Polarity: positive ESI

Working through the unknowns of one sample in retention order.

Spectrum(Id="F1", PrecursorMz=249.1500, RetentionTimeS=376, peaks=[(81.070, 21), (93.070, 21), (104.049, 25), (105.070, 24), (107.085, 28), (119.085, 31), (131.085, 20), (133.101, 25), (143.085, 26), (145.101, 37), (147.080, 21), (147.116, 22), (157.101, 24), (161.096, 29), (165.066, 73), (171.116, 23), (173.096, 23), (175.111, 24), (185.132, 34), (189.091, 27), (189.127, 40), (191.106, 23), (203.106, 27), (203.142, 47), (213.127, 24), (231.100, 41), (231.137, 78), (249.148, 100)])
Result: Ion C15H21O3+, likely [M+H]+ of C15H20O3; structure open. (p = 0.83).
Fragment ions: 81.070: C6H9+ | 93.070: C7H9+ | 105.070: C8H9+ | 107.085: C8H11+ | 119.085: C9H11+ | 131.085: C10H11+ | 143.085: C11H11+ | 147.080: C10H11O+ | 147.116: C11H15+ | 157.101: C12H13+ | 161.096: C11H13O+ | 171.116: C13H15+ | 173.096: C12H13O+ | 175.111: C12H15O+ | 185.132: C14H17+ | 189.091: C12H13O2+ | 189.127: C13H17O+ | 191.106: C12H15O2+ | 203.106: C13H15O2+ | 203.142: C14H19O+ | 213.127: C15H17O+ | 231.137: C15H19O2+ | 249.148: C15H21O3+ (precursor)

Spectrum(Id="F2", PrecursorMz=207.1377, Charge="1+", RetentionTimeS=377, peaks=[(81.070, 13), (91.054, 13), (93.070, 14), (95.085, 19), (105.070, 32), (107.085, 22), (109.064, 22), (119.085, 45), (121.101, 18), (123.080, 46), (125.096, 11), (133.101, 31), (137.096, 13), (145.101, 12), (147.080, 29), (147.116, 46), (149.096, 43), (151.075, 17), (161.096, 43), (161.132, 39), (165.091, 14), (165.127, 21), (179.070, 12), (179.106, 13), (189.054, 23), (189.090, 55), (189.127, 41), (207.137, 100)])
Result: Composition C13H19O2+; not identified further. (p = 1.00).
Fragment ions: 81.070: C6H9+ | 91.054: C7H7+ | 93.070: C7H9+ | 95.085: C7H11+ | 105.070: C8H9+ | 107.085: C8H11+ | 109.064: C7H9O+ | 119.085: C9H11+ | 123.080: C8H11O+ | 125.096: C8H13O+ | 137.096: C9H13O+ | 147.080: C10H11O+ | 147.116: C11H15+ | 149.096: C10H13O+ | 151.075: C9H11O2+ | 161.096: C11H13O+ | 161.132: C12H17+ | 165.091: C10H13O2+ | 165.127: C11H17O+ | 179.106: C11H15O2+ | 189.127: C13H17O+ | 207.137: C13H19O2+ (precursor)

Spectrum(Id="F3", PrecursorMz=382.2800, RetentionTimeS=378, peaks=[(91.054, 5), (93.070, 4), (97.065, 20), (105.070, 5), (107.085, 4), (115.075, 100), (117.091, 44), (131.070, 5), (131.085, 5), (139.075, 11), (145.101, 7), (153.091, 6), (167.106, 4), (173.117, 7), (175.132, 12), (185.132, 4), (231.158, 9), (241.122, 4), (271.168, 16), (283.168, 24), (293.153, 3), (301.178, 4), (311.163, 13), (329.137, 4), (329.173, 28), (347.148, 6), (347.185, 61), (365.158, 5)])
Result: Ion C18H40NO7+, likely [M+NH4]+ of C18H36O7; structure open. Class: Organooxygen compounds. A better scan would help confirm this. (p = 0.91).
Fragment ions: 91.054: C7H7+ | 97.065: C6H9O+ | 105.070: C8H9+ | 115.075: C6H11O2+ | 117.091: C6H13O2+ | 131.070: C6H11O3+ | 131.085: C10H11+ | 139.075: C8H11O2+ | 153.091: C9H13O2+ | 167.106: C10H15O2+ | 173.117: C9H17O3+ | 175.132: C9H19O3+

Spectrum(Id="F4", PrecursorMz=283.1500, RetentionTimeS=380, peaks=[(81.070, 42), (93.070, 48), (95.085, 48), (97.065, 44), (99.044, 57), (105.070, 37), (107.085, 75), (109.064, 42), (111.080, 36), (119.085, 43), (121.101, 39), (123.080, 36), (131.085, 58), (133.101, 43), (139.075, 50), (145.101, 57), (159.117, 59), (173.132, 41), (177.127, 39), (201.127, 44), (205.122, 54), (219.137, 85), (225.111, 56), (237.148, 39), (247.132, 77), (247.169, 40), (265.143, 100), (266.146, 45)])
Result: Tentative composition C11H19N6O3+. This ion alone may not settle the call. (p = 0.52).
Fragment ions: 81.070: C6H9+ | 93.070: C7H9+ | 95.085: C7H11+ | 97.065: C6H9O+ | 99.044: C5H7O2+ | 109.064: C7H9O+ | 111.080: C7H11O+ | 225.111: C10H15N3O3+•

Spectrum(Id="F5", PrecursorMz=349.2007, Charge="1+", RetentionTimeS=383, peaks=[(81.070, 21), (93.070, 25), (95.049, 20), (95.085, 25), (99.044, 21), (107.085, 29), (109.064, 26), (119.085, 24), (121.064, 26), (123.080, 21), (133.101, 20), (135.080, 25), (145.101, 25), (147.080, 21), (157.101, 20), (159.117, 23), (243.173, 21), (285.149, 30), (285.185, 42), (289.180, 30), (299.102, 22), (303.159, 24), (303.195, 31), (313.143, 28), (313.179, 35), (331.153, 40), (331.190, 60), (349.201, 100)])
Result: Ion C20H29O5+, likely [M+H]+ of C20H28O5; structure open. (p = 0.86).
Fragment ions: 81.070: C6H9+ | 93.070: C7H9+ | 95.049: C6H7O+ | 95.085: C7H11+ | 99.044: C5H7O2+ | 107.085: C8H11+ | 109.064: C7H9O+ | 119.085: C9H11+ | 121.064: C8H9O+ | 123.080: C8H11O+ | 135.080: C9H11O+ | 147.080: C10H11O+ | 157.101: C12H13+ | 243.173: C17H23O+ | 285.149: C18H21O3+ | 285.185: C19H25O2+ | 289.180: C18H25O3+ | 303.159: C18H23O4+ | 303.195: C19H27O3+ | 313.179: C20H25O3+ | 331.190: C20H27O4+ | 349.201: C20H29O5+ (precursor)

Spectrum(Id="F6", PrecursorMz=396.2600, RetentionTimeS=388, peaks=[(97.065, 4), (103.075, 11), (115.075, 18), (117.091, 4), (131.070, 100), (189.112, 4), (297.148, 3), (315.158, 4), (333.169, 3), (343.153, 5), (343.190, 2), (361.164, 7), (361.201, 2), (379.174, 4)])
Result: Tentative composition C18H38NO8+. (p = 0.53).
Fragment ions: 97.065: C6H9O+ | 103.075: C5H11O2+ | 115.075: C6H11O2+ | 117.091: C6H13O2+ | 131.070: C6H11O3+

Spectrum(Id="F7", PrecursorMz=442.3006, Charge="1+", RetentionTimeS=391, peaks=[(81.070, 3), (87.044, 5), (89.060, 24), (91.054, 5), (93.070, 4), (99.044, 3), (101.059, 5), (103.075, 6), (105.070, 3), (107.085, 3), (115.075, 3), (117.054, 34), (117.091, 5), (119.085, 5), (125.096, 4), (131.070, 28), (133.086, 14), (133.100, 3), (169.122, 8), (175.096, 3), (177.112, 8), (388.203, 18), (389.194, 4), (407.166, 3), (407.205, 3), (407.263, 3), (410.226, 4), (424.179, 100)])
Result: Composition C20H44NO9+; not identified further. A better scan would help confirm this. Some main peaks are unassigned, so the spectrum may be mixed.

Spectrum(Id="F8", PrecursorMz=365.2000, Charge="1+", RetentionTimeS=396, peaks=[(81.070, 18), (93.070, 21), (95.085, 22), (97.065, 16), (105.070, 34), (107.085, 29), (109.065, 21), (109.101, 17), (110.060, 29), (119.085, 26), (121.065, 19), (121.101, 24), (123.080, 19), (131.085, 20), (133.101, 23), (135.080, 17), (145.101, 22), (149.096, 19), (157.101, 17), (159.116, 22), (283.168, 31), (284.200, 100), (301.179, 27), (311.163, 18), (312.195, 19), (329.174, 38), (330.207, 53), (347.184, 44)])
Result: Reads as calcium adduct ion (CaC16H36NO3Cl+). A better scan would help confirm this. (p = 0.66)

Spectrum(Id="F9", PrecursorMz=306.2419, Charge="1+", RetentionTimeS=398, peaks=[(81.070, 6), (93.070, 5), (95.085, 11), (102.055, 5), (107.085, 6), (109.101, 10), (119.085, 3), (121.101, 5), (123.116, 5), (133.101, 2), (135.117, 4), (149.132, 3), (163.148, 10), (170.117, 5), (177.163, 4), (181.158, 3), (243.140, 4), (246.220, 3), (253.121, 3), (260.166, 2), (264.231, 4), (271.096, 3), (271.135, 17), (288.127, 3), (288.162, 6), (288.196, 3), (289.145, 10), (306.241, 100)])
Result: Composition C19H32NO2+; not identified further. (p = 0.99).
Fragment ions: 81.070: C6H9+ | 93.070: C7H9+ | 95.085: C7H11+ | 102.055: C4H8NO2+ | 107.085: C8H11+ | 109.101: C8H13+ | 119.085: C9H11+ | 123.116: C9H15+ | 135.117: C10H15+ | 149.132: C11H17+ | 163.148: C12H19+ | 170.117: C9H16NO2+ | 177.163: C13H21+ | 181.158: C12H21O+ | 246.220: C17H28N+ | 264.231: C17H30NO+ | 306.241: C19H32NO2+ (precursor)

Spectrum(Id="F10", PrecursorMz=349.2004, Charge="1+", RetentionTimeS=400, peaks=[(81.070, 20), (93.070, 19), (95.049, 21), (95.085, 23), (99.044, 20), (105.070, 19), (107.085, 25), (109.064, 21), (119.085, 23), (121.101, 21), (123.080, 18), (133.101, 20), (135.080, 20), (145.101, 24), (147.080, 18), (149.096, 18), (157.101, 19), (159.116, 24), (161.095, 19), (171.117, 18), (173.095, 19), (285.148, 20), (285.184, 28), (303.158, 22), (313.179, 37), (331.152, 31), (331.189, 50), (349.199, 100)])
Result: Ion C20H29O5+, likely [M+H]+ of C20H28O5; structure open. (p = 0.87).
Fragment ions: 81.070: C6H9+ | 93.070: C7H9+ | 95.049: C6H7O+ | 95.085: C7H11+ | 99.044: C5H7O2+ | 105.070: C8H9+ | 107.085: C8H11+ | 109.064: C7H9O+ | 119.085: C9H11+ | 123.080: C8H11O+ | 135.080: C9H11O+ | 147.080: C10H11O+ | 149.096: C10H13O+ | 157.101: C12H13+ | 161.095: C11H13O+ | 171.117: C13H15+ | 173.095: C12H13O+ | 285.148: C18H21O3+ | 285.184: C19H25O2+ | 303.158: C18H23O4+ | 313.179: C20H25O3+ | 331.189: C20H27O4+ | 349.199: C20H29O5+ (precursor)

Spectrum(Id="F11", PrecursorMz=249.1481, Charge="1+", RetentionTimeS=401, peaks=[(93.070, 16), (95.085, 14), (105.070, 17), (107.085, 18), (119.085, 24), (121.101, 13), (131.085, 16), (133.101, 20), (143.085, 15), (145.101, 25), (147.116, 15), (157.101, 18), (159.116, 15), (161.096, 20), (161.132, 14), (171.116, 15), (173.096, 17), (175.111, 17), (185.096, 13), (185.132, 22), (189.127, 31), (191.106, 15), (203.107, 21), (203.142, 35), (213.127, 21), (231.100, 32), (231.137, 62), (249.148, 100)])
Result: Ion C15H21O3+, likely [M+H]+ of C15H20O3; structure open. Class: Prenol lipids. (p = 0.82).
Fragment ions: 93.070: C7H9+ | 95.085: C7H11+ | 105.070: C8H9+ | 107.085: C8H11+ | 119.085: C9H11+ | 131.085: C10H11+ | 143.085: C11H11+ | 147.116: C11H15+ | 157.101: C12H13+ | 161.096: C11H13O+ | 161.132: C12H17+ | 171.116: C13H15+ | 173.096: C12H13O+ | 175.111: C12H15O+ | 185.096: C13H13O+ | 185.132: C14H17+ | 189.127: C13H17O+ | 191.106: C12H15O2+ | 203.107: C13H15O2+ | 203.142: C14H19O+ | 213.127: C15H17O+ | 231.137: C15H19O2+ | 249.148: C15H21O3+ (precursor)

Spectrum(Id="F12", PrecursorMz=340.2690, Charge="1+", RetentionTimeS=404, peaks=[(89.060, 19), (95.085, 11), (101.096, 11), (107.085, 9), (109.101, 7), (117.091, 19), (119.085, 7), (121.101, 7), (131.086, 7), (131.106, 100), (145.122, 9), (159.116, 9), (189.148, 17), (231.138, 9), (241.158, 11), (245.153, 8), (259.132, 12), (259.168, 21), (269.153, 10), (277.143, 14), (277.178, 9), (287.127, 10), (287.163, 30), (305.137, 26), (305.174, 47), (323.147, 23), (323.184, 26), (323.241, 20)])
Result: Ion C16H38NO6+, likely [M+NH4]+ of C16H34O6; structure open. Some main peaks are unassigned, so the spectrum may be mixed.

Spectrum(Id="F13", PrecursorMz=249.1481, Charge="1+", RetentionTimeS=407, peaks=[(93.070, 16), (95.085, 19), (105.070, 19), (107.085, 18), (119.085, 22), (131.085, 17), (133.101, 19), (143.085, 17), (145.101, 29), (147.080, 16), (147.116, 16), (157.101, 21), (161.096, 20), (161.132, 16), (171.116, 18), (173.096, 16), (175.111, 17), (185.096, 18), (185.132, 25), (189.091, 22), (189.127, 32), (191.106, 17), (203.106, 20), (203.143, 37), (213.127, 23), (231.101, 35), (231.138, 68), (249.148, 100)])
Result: Ion C15H21O3+, likely [M+H]+ of C15H20O3; structure open. Class: Prenol lipids. (p = 0.81).
Fragment ions: 93.070: C7H9+ | 95.085: C7H11+ | 105.070: C8H9+ | 107.085: C8H11+ | 119.085: C9H11+ | 131.085: C10H11+ | 143.085: C11H11+ | 147.080: C10H11O+ | 147.116: C11H15+ | 157.101: C12H13+ | 161.096: C11H13O+ | 161.132: C12H17+ | 171.116: C13H15+ | 173.096: C12H13O+ | 175.111: C12H15O+ | 185.096: C13H13O+ | 185.132: C14H17+ | 189.091: C12H13O2+ | 189.127: C13H17O+ | 191.106: C12H15O2+ | 203.106: C13H15O2+ | 203.143: C14H19O+ | 213.127: C15H17O+ | 231.138: C15H19O2+ | 249.148: C15H21O3+ (precursor)

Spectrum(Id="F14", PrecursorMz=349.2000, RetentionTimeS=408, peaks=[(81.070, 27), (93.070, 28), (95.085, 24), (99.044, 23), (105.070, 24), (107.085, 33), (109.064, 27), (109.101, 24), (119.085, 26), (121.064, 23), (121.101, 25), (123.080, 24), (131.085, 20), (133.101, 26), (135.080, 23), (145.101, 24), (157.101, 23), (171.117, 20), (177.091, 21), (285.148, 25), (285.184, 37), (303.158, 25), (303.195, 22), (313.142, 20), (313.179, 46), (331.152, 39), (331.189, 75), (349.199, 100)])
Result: Ion C20H29O5+, likely [M+H]+ of C20H28O5; structure open. (p = 0.86).
Fragment ions: 81.070: C6H9+ | 93.070: C7H9+ | 95.085: C7H11+ | 99.044: C5H7O2+ | 105.070: C8H9+ | 107.085: C8H11+ | 109.064: C7H9O+ | 109.101: C8H13+ | 119.085: C9H11+ | 121.064: C8H9O+ | 123.080: C8H11O+ | 131.085: C10H11+ | 135.080: C9H11O+ | 157.101: C12H13+ | 171.117: C13H15+ | 177.091: C11H13O2+ | 285.148: C18H21O3+ | 285.184: C19H25O2+ | 303.158: C18H23O4+ | 303.195: C19H27O3+ | 313.179: C20H25O3+ | 331.189: C20H27O4+ | 349.199: C20H29O5+ (precursor)

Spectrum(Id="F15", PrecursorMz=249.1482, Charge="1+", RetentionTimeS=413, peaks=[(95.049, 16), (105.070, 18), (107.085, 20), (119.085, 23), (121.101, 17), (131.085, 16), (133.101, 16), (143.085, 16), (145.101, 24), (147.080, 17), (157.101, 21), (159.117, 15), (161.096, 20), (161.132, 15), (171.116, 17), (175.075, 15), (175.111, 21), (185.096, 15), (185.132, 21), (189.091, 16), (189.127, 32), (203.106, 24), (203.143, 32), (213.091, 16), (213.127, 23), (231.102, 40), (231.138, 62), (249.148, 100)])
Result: Ion C15H21O3+, likely [M+H]+ of C15H20O3; structure open. Class: Prenol lipids. (p = 0.81).
Fragment ions: 95.049: C6H7O+ | 105.070: C8H9+ | 107.085: C8H11+ | 119.085: C9H11+ | 131.085: C10H11+ | 143.085: C11H11+ | 147.080: C10H11O+ | 157.101: C12H13+ | 161.096: C11H13O+ | 161.132: C12H17+ | 171.116: C13H15+ | 175.075: C11H11O2+ | 175.111: C12H15O+ | 185.096: C13H13O+ | 185.132: C14H17+ | 189.091: C12H13O2+ | 189.127: C13H17O+ | 203.106: C13H15O2+ | 203.143: C14H19O+ | 213.127: C15H17O+ | 231.138: C15H19O2+ | 249.148: C15H21O3+ (precursor)

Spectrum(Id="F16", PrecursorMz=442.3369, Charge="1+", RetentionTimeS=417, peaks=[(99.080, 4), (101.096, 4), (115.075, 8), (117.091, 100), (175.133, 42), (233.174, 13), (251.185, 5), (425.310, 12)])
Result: Likely PPG (7), CC(O)COC(C)COC(C)COC(C)COC(C)COC(C)COC(C)CO (C21H44O8, [M+NH4]+). (p = 0.76).
Fragment ions: 99.080: C6H11O+ | 115.075: C6H11O2+ | 117.091: C6H13O2+ | 175.133: C9H19O3+ | 233.174: C12H25O4+ | 251.185: C12H27O5+ | 425.310: C21H45O8+
Chance of each structure for C21H44O8 [M+NH4]+: 0.76 PPG (7), CC(O)COC(C)COC(C)COC(C)COC(C)COC(C)COC(C)CO | 0.04 CC(O)COCC(C)OCC(C)OCC(C)OCC(C)OCC(C)OCC(C)O | 0.20 other

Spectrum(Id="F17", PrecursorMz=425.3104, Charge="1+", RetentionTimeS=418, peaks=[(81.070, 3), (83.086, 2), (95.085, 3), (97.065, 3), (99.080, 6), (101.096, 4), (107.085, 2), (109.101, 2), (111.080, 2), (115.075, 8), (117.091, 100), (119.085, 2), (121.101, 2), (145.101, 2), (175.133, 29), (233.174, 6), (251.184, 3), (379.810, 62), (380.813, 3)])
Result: Likely PPG (7), CC(O)COC(C)COC(C)COC(C)COC(C)COC(C)COC(C)CO or a close isomer (C21H44O8, [M+H]+). Class: Organooxygen compounds. (p = 0.78).
Fragment ions: 99.080: C6H11O+ | 115.075: C6H11O2+ | 117.091: C6H13O2+ | 175.133: C9H19O3+ | 233.174: C12H25O4+
Chance of each structure for C21H44O8 [M+H]+: 0.40 PPG (7), CC(O)COC(C)COC(C)COC(C)COC(C)COC(C)COC(C)CO | 0.04 OCCCOCCCOCCCOCCCOCCCOCCCOCCCO | 0.56 other

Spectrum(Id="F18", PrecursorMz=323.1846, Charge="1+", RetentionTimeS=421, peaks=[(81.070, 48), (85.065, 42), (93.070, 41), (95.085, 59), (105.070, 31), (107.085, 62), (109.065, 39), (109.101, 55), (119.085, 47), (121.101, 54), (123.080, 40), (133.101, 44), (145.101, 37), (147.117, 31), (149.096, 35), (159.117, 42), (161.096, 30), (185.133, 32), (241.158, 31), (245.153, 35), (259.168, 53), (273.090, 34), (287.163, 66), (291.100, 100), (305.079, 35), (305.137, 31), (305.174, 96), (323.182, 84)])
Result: Precursor loses H2O to 305.174, 2 H2O to 287.163, CH2O2 + H2O to 259.168. By mass alone: 149.096 C10H13O+, 147.117 C11H15+, 123.080 C8H11O+, 119.085 C9H11+, 109.101 C8H13+, 109.065 C7H9O+, 107.085 C8H11+, 105.070 C8H9+, 95.085 C7H11+, 93.070 C7H9+, 85.065 C5H9O+, 81.070 C6H9+.

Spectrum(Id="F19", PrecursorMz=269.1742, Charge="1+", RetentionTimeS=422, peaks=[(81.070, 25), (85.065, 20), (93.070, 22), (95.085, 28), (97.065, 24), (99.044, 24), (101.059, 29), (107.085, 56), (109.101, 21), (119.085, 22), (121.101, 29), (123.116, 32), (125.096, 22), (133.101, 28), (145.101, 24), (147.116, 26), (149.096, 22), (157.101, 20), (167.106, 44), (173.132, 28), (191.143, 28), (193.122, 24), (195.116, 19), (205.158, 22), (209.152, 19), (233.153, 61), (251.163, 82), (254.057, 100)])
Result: Composition C15H25O4+; not identified further. (p = 1.00).
Fragment ions: 81.070: C6H9+ | 85.065: C5H9O+ | 93.070: C7H9+ | 95.085: C7H11+ | 97.065: C6H9O+ | 99.044: C5H7O2+ | 101.059: C5H9O2+ | 107.085: C8H11+ | 109.101: C8H13+ | 119.085: C9H11+ | 123.116: C9H15+ | 125.096: C8H13O+ | 147.116: C11H15+ | 149.096: C10H13O+ | 157.101: C12H13+ | 167.106: C10H15O2+ | 173.132: C13H17+ | 191.143: C13H19O+ | 193.122: C12H17O2+ | 205.158: C14H21O+ | 233.153: C15H21O2+
